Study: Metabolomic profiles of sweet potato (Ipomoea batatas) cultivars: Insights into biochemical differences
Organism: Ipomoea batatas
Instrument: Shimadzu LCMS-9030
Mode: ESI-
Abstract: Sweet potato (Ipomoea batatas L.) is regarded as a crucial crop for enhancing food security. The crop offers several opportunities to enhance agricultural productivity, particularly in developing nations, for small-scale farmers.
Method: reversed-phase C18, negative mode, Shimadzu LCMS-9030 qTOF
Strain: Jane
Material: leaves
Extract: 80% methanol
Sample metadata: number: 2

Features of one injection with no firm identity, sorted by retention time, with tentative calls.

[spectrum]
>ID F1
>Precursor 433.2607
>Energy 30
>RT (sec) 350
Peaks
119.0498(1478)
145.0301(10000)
Ion C25H37O6-, likely [M-H]- of C25H38O6; structure open. This scan alone may not settle the call. (p = 0.92).
Fragment ions: m/z 119.0498 C8H7O- | m/z 145.0301 C9H5O2-
Candidates for C25H38O6 [M-H]-, with the chance of each: O=C(O)CCCCCCCC(O)CCCCCCCOC(=O)C=Cc1ccc(O)cc1 (in silico) 0.04 | O=C(O)CCCCCCCCC(O)CCCCCCOC(=O)C=Cc1ccc(O)cc1 (in silico) 0.03 | O=C(O)CCCCCCCCC(CCCCCCO)OC(=O)C=Cc1ccc(O)cc1 (in silico) 0.03 | not listed 0.90

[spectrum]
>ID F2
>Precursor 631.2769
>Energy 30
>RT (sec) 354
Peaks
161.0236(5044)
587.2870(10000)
Ion formula probably C33H43O12-. (p = 0.67).
Fragment ions: m/z 161.0236 C9H5O3- | m/z 587.2870 C32H43O10- loss of CO2

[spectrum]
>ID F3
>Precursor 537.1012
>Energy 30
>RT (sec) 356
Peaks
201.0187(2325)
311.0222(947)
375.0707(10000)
Likely 3,4-di-O-caffeoylquinic acid, O=C(C=Cc1ccc(O)c(O)c1)OC1CC(O)(C(=O)O)CC(O)C1OC(=O)C=Cc1ccc(O)c(O)c1 (C25H24O12, [M+Na-2H]-). Likely class: Organooxygen compounds. Another ion of the same compound would help confirm this. (p = 0.73).
Fragment ions: m/z 311.0222 C7H12NaO12-
